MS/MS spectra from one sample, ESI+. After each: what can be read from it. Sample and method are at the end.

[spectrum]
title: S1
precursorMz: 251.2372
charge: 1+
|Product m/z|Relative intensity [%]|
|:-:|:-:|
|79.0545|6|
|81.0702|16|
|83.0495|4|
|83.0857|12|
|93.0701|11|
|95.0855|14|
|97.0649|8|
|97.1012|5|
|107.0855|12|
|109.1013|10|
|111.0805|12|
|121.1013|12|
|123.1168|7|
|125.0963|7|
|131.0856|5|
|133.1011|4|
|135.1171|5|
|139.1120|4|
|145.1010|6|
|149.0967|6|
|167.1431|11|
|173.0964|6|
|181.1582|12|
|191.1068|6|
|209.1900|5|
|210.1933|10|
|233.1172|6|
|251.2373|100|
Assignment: Ion C17H31O+, likely [M+H]+ of C17H30O; structure open. Confidence 0.83. RT = 672 s.
Peak assignments: m/z 79.0545 C6H7+ | m/z 81.0702 C6H9+ | m/z 83.0495 C5H7O+ | m/z 83.0857 C6H11+ | m/z 93.0701 C7H9+ | m/z 95.0855 C7H11+ | m/z 97.0649 C6H9O+ | m/z 97.1012 C7H13+ | m/z 107.0855 C8H11+ | m/z 109.1013 C8H13+ | m/z 111.0805 C7H11O+ | m/z 121.1013 C9H13+ | m/z 123.1168 C9H15+ | m/z 125.0963 C8H13O+ | m/z 133.1011 C10H13+ | m/z 135.1171 C10H15+ | m/z 139.1120 C9H15O+ | m/z 167.1431 C11H19O+ (C6H12 lost) | m/z 181.1582 C12H21O+ (C5H10 lost) | m/z 209.1900 C14H25O+ (C3H6 lost) | m/z 251.2373 precursor

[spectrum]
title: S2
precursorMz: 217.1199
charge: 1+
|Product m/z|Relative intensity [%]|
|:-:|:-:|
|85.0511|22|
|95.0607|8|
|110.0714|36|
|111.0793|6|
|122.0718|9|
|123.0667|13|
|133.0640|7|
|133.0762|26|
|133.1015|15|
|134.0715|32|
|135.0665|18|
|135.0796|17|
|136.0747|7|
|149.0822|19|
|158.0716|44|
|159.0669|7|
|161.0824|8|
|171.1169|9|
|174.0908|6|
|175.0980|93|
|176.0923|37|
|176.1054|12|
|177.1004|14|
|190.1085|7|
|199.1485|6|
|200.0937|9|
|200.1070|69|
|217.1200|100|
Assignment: Tentative composition C10H13N6+. A better scan would help confirm this. Confidence 0.76. RT = 685 s.
Peak assignments: m/z 95.0607 C5H7N2+ | m/z 110.0714 C5H8N3+ | m/z 122.0718 C6H8N3+ (C4H5N3 lost) | m/z 123.0667 C5H7N4+ (C5H6N2 lost) | m/z 133.0762 C8H9N2+ (C2H4N4 lost) | m/z 134.0715 C7H8N3+ (C3H5N3 lost) | m/z 135.0665 C6H7N4+ (C4H6N2 lost) | m/z 135.0796 C7H9N3+• | m/z 149.0822 C7H9N4+ (C3H4N2 lost) | m/z 158.0716 C9H8N3+ (CH5N3 lost) | m/z 159.0669 C8H7N4+ (C2H6N2 lost) | m/z 161.0824 C8H9N4+ (C2H4N2 lost) | m/z 175.0980 C9H11N4+ (CH2N2 lost) | m/z 176.0923 C8H10N5+ (C2H3N lost) | m/z 176.1054 C9H12N4+• | m/z 190.1085 C9H12N5+ (HCN lost) | m/z 200.0937 C10H10N5+ (NH3 lost) | m/z 217.1200 precursor

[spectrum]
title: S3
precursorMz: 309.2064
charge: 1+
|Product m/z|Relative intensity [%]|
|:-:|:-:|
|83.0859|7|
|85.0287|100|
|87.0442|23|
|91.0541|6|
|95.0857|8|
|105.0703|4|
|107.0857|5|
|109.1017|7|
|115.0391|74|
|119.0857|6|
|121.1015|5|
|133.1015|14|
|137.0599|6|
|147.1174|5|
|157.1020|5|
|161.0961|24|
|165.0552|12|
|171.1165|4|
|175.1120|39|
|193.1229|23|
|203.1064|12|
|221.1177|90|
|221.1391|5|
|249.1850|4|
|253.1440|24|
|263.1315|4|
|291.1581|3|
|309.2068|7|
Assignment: Ion C18H29O4+, likely [M+H]+ of C18H28O4; structure open. Confidence 0.83. RT = 696 s.
Peak assignments: m/z 83.0859 C6H11+ | m/z 85.0287 C4H5O2+ | m/z 87.0442 C4H7O2+ | m/z 91.0541 C7H7+ | m/z 95.0857 C7H11+ | m/z 105.0703 C8H9+ | m/z 107.0857 C8H11+ | m/z 109.1017 C8H13+ | m/z 115.0391 C5H7O3+ | m/z 119.0857 C9H11+ | m/z 121.1015 C9H13+ | m/z 133.1015 C10H13+ | m/z 137.0599 C8H9O2+ | m/z 147.1174 C11H15+ | m/z 157.1020 C12H13+ | m/z 161.0961 C11H13O+ | m/z 165.0552 C9H9O3+ | m/z 175.1120 C12H15O+ | m/z 193.1229 C12H17O2+ | m/z 221.1177 C13H17O3+ (C5H12O lost) | m/z 249.1850 C16H25O2+ (C2H4O2 lost) | m/z 253.1440 C14H21O4+ (C4H8 lost) | m/z 309.2068 precursor

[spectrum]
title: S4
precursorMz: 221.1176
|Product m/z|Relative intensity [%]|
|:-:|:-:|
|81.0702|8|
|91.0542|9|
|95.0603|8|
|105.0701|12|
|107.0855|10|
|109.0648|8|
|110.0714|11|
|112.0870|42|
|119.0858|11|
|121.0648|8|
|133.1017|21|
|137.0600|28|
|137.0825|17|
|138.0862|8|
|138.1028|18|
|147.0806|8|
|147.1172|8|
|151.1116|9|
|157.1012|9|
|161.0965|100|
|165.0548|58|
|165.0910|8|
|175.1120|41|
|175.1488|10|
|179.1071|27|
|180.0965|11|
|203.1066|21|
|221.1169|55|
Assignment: Ion C13H17O3+, likely [M+H]+ of C13H16O3; structure open. Confidence 0.74. RT = 699 s.
Peak assignments: m/z 81.0702 C6H9+ | m/z 91.0542 C7H7+ | m/z 105.0701 C8H9+ | m/z 107.0855 C8H11+ | m/z 109.0648 C7H9O+ | m/z 119.0858 C9H11+ | m/z 121.0648 C8H9O+ | m/z 133.1017 C10H13+ (C3H4O3 lost) | m/z 137.0600 C8H9O2+ (C5H8O lost) | m/z 147.0806 C10H11O+ (C3H6O2 lost) | m/z 147.1172 C11H15+ (C2H2O3 lost) | m/z 151.1116 C10H15O+ (C3H2O2 lost) | m/z 157.1012 C12H13+ (CH2O2 + H2O lost) | m/z 161.0965 C11H13O+ (C2H4O2 lost) | m/z 165.0548 C9H9O3+ (C4H8 lost) | m/z 165.0910 C10H13O2+ (C3H4O lost) | m/z 175.1120 C12H15O+ (CH2O2 lost) | m/z 179.1071 C11H15O2+ (C2H2O lost) | m/z 203.1066 C13H15O2+ (H2O lost) | m/z 221.1169 precursor
Chance of each structure for C13H16O3 [M+H]+: CC(=O)C=CC12OC1(C)C=CC(=O)C2(C)C, p=20% | 7-tert-butyl-1-oxaspiro[4.5]deca-6,9-diene-2,8-dione, CC(C)(C)C1=CC2(C=CC1=O)CCC(=O)O2, p=5% | none of these, p=75%

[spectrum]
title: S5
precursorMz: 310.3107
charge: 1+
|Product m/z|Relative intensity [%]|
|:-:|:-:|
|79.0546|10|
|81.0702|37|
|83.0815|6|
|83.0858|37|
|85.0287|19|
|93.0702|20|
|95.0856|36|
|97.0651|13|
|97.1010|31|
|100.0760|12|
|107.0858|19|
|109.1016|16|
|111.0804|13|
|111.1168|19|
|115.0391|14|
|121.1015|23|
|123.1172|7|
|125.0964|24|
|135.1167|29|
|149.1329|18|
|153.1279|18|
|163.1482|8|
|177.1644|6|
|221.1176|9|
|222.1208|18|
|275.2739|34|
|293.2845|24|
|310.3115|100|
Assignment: A weak lead: FA 20:1 amide, C20H39NO, [M+H]+. Confidence 0.52. RT = 708 s.
Peak assignments: m/z 79.0546 C6H7+ | m/z 81.0702 C6H9+ | m/z 83.0858 C6H11+ | m/z 93.0702 C7H9+ | m/z 95.0856 C7H11+ | m/z 97.0651 C6H9O+ | m/z 97.1010 C7H13+ | m/z 100.0760 C5H10NO+ | m/z 107.0858 C8H11+ | m/z 109.1016 C8H13+ | m/z 111.0804 C7H11O+ | m/z 111.1168 C8H15+ | m/z 121.1015 C9H13+ | m/z 123.1172 C9H15+ | m/z 125.0964 C8H13O+ | m/z 135.1167 C10H15+ | m/z 149.1329 C11H17+ | m/z 153.1279 C10H17O+ | m/z 163.1482 C12H19+ | m/z 275.2739 C20H35+ (H2O + NH3 lost) | m/z 293.2845 C20H37O+ (NH3 lost) | m/z 310.3115 precursor

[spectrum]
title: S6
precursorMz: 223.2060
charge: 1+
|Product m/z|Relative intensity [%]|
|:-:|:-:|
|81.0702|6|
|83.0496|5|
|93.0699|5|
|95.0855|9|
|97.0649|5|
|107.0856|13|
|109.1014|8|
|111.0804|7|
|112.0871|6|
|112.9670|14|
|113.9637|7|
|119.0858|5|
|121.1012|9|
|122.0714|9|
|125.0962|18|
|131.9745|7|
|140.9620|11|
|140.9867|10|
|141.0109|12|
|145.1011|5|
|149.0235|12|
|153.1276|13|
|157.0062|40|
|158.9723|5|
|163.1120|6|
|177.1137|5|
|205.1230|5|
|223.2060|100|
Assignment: By mass alone: 153.1276 C10H17O+, 125.0962 C8H13O+, 121.1012 C9H13+, 111.0804 C7H11O+, 109.1014 C8H13+, 107.0856 C8H11+, 97.0649 C6H9O+, 95.0855 C7H11+, 93.0699 C7H9+, 83.0496 C5H7O+, 81.0702 C6H9+. No formula scored well. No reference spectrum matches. RT = 724 s

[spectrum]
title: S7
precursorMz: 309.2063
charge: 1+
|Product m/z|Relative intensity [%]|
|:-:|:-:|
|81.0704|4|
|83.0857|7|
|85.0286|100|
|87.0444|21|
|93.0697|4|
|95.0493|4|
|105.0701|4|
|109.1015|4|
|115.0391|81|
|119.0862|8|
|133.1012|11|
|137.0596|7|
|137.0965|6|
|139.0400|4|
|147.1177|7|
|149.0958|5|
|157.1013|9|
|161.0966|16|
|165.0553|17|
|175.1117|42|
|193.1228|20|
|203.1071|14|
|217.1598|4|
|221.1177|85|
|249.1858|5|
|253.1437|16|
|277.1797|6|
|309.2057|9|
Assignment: Ion C18H29O4+, likely [M+H]+ of C18H28O4; structure open. Confidence 0.83. RT = 728 s.
Peak assignments: m/z 83.0857 C6H11+ | m/z 85.0286 C4H5O2+ | m/z 87.0444 C4H7O2+ | m/z 93.0697 C7H9+ | m/z 95.0493 C6H7O+ | m/z 105.0701 C8H9+ | m/z 109.1015 C8H13+ | m/z 115.0391 C5H7O3+ | m/z 119.0862 C9H11+ | m/z 133.1012 C10H13+ | m/z 137.0596 C8H9O2+ | m/z 137.0965 C9H13O+ | m/z 147.1177 C11H15+ | m/z 149.0958 C10H13O+ | m/z 157.1013 C12H13+ | m/z 161.0966 C11H13O+ | m/z 165.0553 C9H9O3+ | m/z 175.1117 C12H15O+ | m/z 193.1228 C12H17O2+ | m/z 217.1598 C15H21O+ (C3H8O3 lost) | m/z 221.1177 C13H17O3+ (C5H12O lost) | m/z 249.1858 C16H25O2+ (C2H4O2 lost) | m/z 253.1437 C14H21O4+ (C4H8 lost) | m/z 277.1797 C17H25O3+ (CH4O lost) | m/z 309.2057 precursor

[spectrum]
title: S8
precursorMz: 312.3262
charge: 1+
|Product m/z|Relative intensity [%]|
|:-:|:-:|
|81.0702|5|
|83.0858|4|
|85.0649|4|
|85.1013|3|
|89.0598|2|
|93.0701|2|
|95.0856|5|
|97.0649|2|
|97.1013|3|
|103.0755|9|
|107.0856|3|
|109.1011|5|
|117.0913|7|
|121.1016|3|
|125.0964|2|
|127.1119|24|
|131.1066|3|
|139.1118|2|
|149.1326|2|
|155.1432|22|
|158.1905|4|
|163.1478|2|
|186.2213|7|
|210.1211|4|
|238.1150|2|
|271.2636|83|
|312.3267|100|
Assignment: The ion is C20H42NO+. A better scan would help confirm this. RT = 734 s

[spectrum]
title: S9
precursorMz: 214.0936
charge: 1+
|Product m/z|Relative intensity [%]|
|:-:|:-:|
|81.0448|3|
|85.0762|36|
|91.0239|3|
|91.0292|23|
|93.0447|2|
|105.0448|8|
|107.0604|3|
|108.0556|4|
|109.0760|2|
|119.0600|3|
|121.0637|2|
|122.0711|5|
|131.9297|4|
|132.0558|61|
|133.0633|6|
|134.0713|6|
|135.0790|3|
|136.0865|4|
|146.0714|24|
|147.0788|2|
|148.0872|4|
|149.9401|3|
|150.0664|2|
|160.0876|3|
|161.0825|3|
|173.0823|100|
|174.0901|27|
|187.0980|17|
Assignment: By mass alone: 146.0714 C8H8N3+, 134.0713 C7H8N3+, 132.0558 C7H6N3+, 122.0711 C6H8N3+, 105.0448 C6H5N2+, 91.0292 C5H3N2+, 85.0762 C4H9N2+. No formula scored well. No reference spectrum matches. RT = 745 s

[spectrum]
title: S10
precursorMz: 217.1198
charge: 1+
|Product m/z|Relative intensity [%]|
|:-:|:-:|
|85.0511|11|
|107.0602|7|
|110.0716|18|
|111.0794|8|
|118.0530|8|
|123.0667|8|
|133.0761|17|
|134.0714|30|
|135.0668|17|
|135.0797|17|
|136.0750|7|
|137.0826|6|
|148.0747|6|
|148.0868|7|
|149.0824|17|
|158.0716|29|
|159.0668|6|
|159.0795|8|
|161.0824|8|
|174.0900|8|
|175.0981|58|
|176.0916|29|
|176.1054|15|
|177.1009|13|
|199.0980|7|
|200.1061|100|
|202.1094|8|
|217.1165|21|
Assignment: Ion C10H13N6+, likely [M+H]+ of C10H12N6; structure open. A better scan would help confirm this. Confidence 0.72. RT = 745 s.
Peak assignments: m/z 107.0602 C6H7N2+ | m/z 110.0716 C5H8N3+ | m/z 123.0667 C5H7N4+ (C5H6N2 lost) | m/z 133.0761 C8H9N2+ (C2H4N4 lost) | m/z 134.0714 C7H8N3+ (C3H5N3 lost) | m/z 135.0668 C6H7N4+ (C4H6N2 lost) | m/z 135.0797 C7H9N3+• | m/z 148.0868 C8H10N3+ (C2H3N3 lost) | m/z 149.0824 C7H9N4+ (C3H4N2 lost) | m/z 158.0716 C9H8N3+ (CH5N3 lost) | m/z 159.0668 C8H7N4+ (C2H6N2 lost) | m/z 161.0824 C8H9N4+ (C2H4N2 lost) | m/z 175.0981 C9H11N4+ (CH2N2 lost) | m/z 176.1054 C9H12N4+• | m/z 177.1009 C8H11N5+•

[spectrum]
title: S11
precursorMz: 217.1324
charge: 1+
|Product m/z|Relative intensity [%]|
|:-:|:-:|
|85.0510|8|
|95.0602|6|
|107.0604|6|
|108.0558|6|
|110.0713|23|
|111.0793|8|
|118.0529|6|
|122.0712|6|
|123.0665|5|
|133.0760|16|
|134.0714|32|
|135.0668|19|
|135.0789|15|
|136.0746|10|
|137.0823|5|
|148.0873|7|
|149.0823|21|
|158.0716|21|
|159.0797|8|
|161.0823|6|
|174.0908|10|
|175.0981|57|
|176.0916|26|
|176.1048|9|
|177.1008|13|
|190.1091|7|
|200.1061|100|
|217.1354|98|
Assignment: Mass differences fit NH3 to 200.1061. By mass alone: 161.0823 C8H9N4+, 158.0716 C9H8N3+, 149.0823 C7H9N4+, 148.0873 C8H10N3+, 133.0760 C8H9N2+, 107.0604 C6H7N2+, 95.0602 C5H7N2+. No formula scored well. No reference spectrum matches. RT = 753 s

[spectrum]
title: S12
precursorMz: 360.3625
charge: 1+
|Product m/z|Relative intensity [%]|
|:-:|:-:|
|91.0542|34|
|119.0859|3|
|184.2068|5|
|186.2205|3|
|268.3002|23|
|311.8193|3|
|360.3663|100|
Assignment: Candidate ion formulas, none certain: C25H46N+ (score 0.88, explains 69%). Assuming C25H46N+: assigned ions: 268.3002 C18H38N+, 184.2068 C12H26N+, 119.0859 C9H11+, 91.0542 C7H7+. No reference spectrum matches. RT = 786 s

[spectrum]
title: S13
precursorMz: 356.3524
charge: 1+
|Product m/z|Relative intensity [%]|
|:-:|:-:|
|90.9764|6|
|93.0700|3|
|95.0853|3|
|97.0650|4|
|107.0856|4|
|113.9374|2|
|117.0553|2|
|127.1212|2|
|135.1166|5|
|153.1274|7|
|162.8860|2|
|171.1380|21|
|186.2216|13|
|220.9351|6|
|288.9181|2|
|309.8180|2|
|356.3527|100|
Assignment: Ion C22H46NO2+, likely [M+H]+ of C22H45NO2; structure open. Confidence 0.72. RT = 787 s.
Peak assignments: m/z 93.0700 C7H9+ | m/z 95.0853 C7H11+ | m/z 97.0650 C6H9O+ | m/z 107.0856 C8H11+ | m/z 135.1166 C10H15+ | m/z 153.1274 C10H17O+ | m/z 171.1380 C10H19O2+ | m/z 186.2216 C12H28N+ | m/z 356.3527 precursor

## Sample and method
Source given for the study: environmental samples
MS platform: Q Exactive
Sample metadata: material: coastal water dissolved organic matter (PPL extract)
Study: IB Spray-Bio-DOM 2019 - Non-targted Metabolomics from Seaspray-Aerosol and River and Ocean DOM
